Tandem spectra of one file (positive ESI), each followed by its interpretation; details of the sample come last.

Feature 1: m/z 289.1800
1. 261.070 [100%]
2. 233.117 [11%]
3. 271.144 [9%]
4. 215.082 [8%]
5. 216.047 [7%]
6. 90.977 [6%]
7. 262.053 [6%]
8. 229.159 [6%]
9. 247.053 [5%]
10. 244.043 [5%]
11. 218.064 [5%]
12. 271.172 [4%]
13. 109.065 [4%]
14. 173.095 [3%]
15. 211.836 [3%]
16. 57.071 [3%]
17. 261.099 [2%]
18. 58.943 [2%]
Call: Best ion formula, uncertain: C18H25O3+. Much of the strong signal is not assigned to this ion. RT 7.1 min.

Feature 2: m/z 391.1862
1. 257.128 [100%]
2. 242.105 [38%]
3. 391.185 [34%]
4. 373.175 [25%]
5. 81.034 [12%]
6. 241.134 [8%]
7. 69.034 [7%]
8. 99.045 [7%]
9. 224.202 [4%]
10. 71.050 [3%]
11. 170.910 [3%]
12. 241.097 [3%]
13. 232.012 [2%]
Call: Likely formula C20H26N2O6 ([M+H]+, ion C20H27N2O6+). Estimated probability 0.77. RT 7.2 min.
Peaks: m/z 391.185 precursor; m/z 257.128 C15H17N2O2+; m/z 242.105 C14H14N2O2+•; m/z 241.134 C15H17N2O+; m/z 99.045 C5H7O2+; m/z 81.034 C5H5O+; m/z 69.034 C4H5O+

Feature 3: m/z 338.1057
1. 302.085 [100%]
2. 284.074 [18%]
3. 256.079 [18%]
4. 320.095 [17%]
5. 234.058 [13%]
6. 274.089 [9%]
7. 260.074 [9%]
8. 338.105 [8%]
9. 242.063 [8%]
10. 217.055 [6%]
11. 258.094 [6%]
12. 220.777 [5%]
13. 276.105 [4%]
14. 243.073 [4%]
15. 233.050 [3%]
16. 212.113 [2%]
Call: Best ion formula, uncertain: C16H20NO5S+. Estimated probability 0.80. RT 7.2 min.
Peaks: m/z 338.105 precursor; m/z 320.095 C16H18NO4S+ loss of H2O; m/z 302.085 C16H16NO3S+ loss of 2 H2O; m/z 260.074 C14H14NO2S+ loss of C2H6O3; m/z 258.094 C15H16NOS+ loss of CH4O4; m/z 234.058 C12H12NO2S+

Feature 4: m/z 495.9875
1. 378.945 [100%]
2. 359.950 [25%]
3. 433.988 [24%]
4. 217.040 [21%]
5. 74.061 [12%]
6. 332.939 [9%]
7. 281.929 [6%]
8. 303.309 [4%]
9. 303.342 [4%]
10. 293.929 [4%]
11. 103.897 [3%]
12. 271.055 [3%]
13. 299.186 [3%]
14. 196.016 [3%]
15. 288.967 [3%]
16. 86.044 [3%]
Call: Likely inorganic or metal-containing ion. Estimated probability 0.80. RT 7.3 min.

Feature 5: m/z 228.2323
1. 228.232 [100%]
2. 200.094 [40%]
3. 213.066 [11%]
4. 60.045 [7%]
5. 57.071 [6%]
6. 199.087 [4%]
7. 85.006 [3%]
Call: Best ion formula, uncertain: C14H30NO+. RT 7.3 min.

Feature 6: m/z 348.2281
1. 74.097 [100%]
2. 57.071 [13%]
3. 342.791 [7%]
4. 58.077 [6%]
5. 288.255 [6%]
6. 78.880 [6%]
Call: Best ion formula, uncertain: C19H30N3O3+. Estimated probability 0.51. RT 7.4 min.
Peaks: m/z 74.097 C4H12N+; m/z 57.071 C4H9+

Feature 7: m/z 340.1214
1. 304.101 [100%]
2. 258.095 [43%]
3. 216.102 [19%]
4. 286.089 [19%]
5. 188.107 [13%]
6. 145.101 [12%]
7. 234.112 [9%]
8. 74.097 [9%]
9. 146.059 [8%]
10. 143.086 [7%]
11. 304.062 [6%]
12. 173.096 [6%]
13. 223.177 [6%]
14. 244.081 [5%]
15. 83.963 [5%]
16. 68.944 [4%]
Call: Best ion formula, uncertain: C16H22NO5S+. Estimated probability 0.76. RT 7.4 min.
Peaks: m/z 304.101 C16H18NO3S+ loss of 2 H2O; m/z 286.089 C13H18O5S+•; m/z 258.095 C15H16NOS+ loss of CH6O4; m/z 216.102 C13H14NO2+; m/z 188.107 C12H14NO+; m/z 173.096 C12H13O+; m/z 145.101 C11H13+; m/z 143.086 C11H11+; m/z 74.097 C4H12N+

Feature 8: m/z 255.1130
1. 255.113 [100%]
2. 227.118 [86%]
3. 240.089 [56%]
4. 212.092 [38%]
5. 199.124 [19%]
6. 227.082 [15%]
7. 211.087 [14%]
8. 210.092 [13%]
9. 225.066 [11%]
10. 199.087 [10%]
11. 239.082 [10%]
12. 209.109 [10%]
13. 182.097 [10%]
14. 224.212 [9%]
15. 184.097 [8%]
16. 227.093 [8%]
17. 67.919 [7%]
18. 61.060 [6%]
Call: Likely formula C15H14N2O2 ([M+H]+, ion C15H15N2O2+). Estimated probability 0.89. RT 7.5 min.
Peaks: m/z 255.113 precursor; m/z 240.089 C14H12N2O2+•; m/z 239.082 C14H11N2O2+ loss of CH4; m/z 227.118 C14H15N2O+ loss of CO; m/z 227.082 C13H11N2O2+ loss of C2H4; m/z 225.066 C13H9N2O2+ loss of C2H6; m/z 211.087 C13H11N2O+ loss of C2H4O; m/z 210.092 C14H12NO+ loss of CH3NO; m/z 209.109 C14H13N2+ loss of CH2O2; m/z 199.124 C13H15N2+ loss of C2O2; m/z 199.087 C12H11N2O+ loss of C3H4O; m/z 182.097 C13H12N+ loss of C2H3NO2

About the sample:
Sample origin: Stanieria cyanosphaera SAG 33.87
Mass spectrometer: Q Exactive HF
Preparation in this study: Supernatant SPE or methanol-water (4:1) cell pellet extraction; Kinetex C18 micro-flow column, positive ESI, data-dependent MS/MS on Q Exactive HF.
Method: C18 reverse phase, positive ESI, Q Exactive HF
Extract: solid-phase extraction of supernatant
Material: culture supernatant (SPE)
Dataset: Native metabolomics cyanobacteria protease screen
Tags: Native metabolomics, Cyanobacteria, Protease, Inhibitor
